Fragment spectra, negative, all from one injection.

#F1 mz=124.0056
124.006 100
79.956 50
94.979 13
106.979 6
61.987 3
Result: Reads as inorganic or metal-containing ion. Estimated probability 0.80. It comes off at 335 s. Energy setting: 35.

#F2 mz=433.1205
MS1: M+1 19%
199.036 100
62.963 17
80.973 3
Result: Formula candidates: C15H21N4O11- 0.30. It comes off at 348 s. Energy setting: 35.

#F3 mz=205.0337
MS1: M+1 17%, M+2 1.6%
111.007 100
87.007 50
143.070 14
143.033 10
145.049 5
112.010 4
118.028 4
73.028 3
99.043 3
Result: Ion formula probably C7H9O7-. This spectrum alone may not be enough to confirm it. Much of the strong signal is not assigned to this ion. It comes off at 437 s. Energy setting: 35.

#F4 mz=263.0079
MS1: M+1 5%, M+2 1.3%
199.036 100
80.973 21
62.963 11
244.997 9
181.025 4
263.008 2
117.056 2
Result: Formula candidates: C14H6ClF2O- 0.08. It comes off at 468 s. Energy setting: 35.

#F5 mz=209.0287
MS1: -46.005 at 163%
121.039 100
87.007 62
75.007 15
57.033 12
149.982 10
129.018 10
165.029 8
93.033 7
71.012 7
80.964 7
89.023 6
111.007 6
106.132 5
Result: Ion formula probably C6H9O8-. This ion alone may not settle the call. Much of the strong signal is not assigned to this ion. It comes off at 542 s. Energy setting: 35.

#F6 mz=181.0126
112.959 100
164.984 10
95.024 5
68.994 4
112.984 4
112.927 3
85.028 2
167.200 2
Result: Reads as inorganic or metal-containing ion. Estimated probability 0.65. It comes off at 555 s. Energy setting: 35.

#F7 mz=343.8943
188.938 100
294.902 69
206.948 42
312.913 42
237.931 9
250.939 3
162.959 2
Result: Reads as inorganic or metal-containing ion. Estimated probability 0.80. It comes off at 1075 s. Energy setting: 35.

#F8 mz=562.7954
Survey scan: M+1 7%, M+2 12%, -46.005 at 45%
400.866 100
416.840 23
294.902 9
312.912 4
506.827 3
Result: Reads as inorganic or metal-containing ion. Estimated probability 0.80. It comes off at 1120 s. Energy setting: 35.

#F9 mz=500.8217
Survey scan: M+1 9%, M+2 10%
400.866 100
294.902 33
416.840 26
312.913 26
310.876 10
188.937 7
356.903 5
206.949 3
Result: Reads as inorganic or metal-containing ion. Estimated probability 0.80. It comes off at 1133 s. Energy setting: 35.

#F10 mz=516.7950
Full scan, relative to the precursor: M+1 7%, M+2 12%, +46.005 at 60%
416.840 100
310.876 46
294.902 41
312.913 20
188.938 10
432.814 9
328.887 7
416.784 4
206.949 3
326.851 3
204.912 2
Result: Reads as inorganic or metal-containing ion. Estimated probability 0.80. It comes off at 1139 s. Energy setting: 35.

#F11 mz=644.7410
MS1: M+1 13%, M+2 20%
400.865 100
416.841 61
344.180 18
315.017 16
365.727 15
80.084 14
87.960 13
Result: Reads as inorganic or metal-containing ion. Estimated probability 0.65. It comes off at 1146 s. Energy setting: 35.

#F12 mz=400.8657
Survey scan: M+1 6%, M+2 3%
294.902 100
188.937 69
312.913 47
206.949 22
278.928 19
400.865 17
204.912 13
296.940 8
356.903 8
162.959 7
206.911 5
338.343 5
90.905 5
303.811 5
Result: Reads as inorganic or metal-containing ion. Estimated probability 0.80. It comes off at 1153 s. Energy setting: 35.

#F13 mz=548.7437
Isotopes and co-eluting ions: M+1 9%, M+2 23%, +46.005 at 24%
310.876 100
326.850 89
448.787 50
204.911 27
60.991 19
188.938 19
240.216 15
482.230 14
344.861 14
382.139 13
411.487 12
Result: Reads as inorganic or metal-containing ion. Estimated probability 0.80. It comes off at 1173 s. Energy setting: 35.

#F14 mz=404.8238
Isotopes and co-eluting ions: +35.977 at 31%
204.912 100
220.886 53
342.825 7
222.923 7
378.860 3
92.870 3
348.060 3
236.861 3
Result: Reads as inorganic or metal-containing ion. Estimated probability 0.80. It comes off at 1177 s. Energy setting: 35.

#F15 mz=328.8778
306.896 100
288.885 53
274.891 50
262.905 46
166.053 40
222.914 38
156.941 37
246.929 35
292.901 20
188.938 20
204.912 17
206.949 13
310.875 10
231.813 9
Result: Reads as inorganic or metal-containing ion. Estimated probability 0.80. It comes off at 1217 s. Energy setting: 35.

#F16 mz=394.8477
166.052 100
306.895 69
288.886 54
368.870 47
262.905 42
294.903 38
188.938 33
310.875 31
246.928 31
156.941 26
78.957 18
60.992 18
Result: Reads as inorganic or metal-containing ion. Estimated probability 0.80. It comes off at 1231 s. Energy setting: 35.

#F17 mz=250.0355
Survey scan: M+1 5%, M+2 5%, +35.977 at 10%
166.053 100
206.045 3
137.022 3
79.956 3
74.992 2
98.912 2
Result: Formula candidates: C8H9FNO7- 0.83. If right, neutral C8H10FNO7, [M-H]-. It comes off at 1256 s. Energy setting: 35.

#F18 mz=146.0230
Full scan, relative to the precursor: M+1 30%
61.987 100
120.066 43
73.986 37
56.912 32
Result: Reads as inorganic or metal-containing ion. Estimated probability 0.65. It comes off at 1381 s. Energy setting: 35.

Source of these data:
Organism: Mus musculus
Mass spectrometer: Thermo Q Exactive Orbitrap
Treatment: 13C-glucose infusion of dam for 3 hours
Time: embryonic day 10
Material: fetal heart
Health: diabetic pregnancy (hyperglycemic)
Genotype: Akita diabetic dam
Study: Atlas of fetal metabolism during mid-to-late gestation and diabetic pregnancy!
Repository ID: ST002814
